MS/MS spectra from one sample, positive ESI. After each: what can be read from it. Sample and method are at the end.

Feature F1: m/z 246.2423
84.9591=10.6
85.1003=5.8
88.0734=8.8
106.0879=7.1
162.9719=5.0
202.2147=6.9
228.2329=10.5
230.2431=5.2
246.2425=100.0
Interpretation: Likely formula C14H31NO2 ([M+H]+, ion C14H32NO2+). Observed at 270 s.

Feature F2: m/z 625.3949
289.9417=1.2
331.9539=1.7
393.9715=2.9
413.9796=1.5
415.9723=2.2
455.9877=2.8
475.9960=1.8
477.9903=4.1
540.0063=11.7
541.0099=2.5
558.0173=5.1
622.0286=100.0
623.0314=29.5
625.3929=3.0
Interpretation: Best ion formula, uncertain: C34H57O10+. The call may need more than this one scan. Some main peaks are unassigned, so the spectrum may be mixed. Observed at 404 s.

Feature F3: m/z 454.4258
85.1010=16.5 "C6H13+"
138.1287=60.4 "C9H16N+"
139.1314=19.6
166.1219=85.6 "C10H16NO+"
167.1245=11.7
184.1339=44.7 "C10H18NO2+"
268.3020=24.5
270.3155=100.0 "C18H40N+"
271.3181=20.0
352.3571=7.8 "C23H46NO+"
408.4221=32.0 "C27H54NO+"
409.4147=10.6
436.4126=25.3
437.4212=12.3
Interpretation: [M+H]+ of C28H55NO3; a weak lead is 10-(octadecylamino)-10-oxodecanoic acid, CCCCCCCCCCCCCCCCCCNC(=O)CCCCCCCCC(=O)O or something close to it. Likely class: Fatty Acyls. Observed at 549 s.
Ranked candidates for C28H55NO3 [M+H]+: 10-(octadecylamino)-10-oxodecanoic acid, CCCCCCCCCCCCCCCCCCNC(=O)CCCCCCCCC(=O)O: 0.69; other: 0.31

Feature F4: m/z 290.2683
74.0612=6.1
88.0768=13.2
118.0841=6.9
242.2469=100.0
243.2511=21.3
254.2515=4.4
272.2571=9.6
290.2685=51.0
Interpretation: Candidate ion formulas, none certain: C16H36NO3+ 0.90. If right, neutral C16H35NO3, [M+H]+. If C16H36NO3+: peaks explained: 272.2571 C16H34NO2+, 242.2469 C15H32NO+, 88.0768 C4H10NO+. Observed at 313 s.

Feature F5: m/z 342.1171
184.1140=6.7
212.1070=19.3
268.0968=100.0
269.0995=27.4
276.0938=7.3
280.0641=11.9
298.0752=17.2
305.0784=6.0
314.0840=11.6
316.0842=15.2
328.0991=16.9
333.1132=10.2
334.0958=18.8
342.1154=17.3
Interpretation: Candidate ion formulas, none certain: C19H20NO3S+ 0.34. Observed at 335 s.

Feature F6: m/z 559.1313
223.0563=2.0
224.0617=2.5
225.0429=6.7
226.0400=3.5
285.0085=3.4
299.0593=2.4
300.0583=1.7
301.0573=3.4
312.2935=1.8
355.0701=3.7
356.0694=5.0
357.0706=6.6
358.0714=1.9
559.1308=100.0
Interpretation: Reads as siloxane background ion. This scan alone may not settle the call. Observed at 506 s.

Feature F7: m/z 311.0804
92.0489=21.8 "C6H6N+"
108.0441=42.1 "C6H6NO+"
109.0481=2.8
141.0531=4.2
154.0610=11.2 "C6H8N3O2+"
155.0679=6.7
156.0111=39.0 "C6H6NO2S+"
156.0765=100.0 "C6H10N3O2+"
157.0789=7.7
173.0575=8.1
218.0228=10.9 "C6H8N3O4S+"
230.0787=3.7
245.1023=12.5 "C12H13N4O2+"
311.0793=18.3 "precursor"
Interpretation: Likely Sulfadimethoxine, COc1cc(NS(=O)(=O)c2ccc(N)cc2)nc(OC)n1 (C12H14N4O4S, [M+H]+). Likely class: Benzene and substituted derivatives. Observed at 230 s.
Ranked candidates for C12H14N4O4S [M+H]+: Sulfadimethoxine, COc1cc(NS(=O)(=O)c2ccc(N)cc2)nc(OC)n1: 0.79; sulphamoprine, COc1cc(OC)nc(NS(=O)(=O)c2ccc(N)cc2)n1: 0.09; Sulfadoxine, COc1ncnc(NS(=O)(=O)c2ccc(N)cc2)c1OC: 0.05; other: 0.07

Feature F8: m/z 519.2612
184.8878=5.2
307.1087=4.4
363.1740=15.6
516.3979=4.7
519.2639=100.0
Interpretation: Best ion formula, uncertain: C32H36N2NaO3+. Another ion of the same compound would help confirm this. Observed at 494 s.

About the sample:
Source: Acinonyx jubatus
MS platform: maXis
Preparation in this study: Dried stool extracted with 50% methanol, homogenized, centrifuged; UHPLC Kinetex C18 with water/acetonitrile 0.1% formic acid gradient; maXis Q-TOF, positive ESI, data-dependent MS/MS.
Run type: standard
Data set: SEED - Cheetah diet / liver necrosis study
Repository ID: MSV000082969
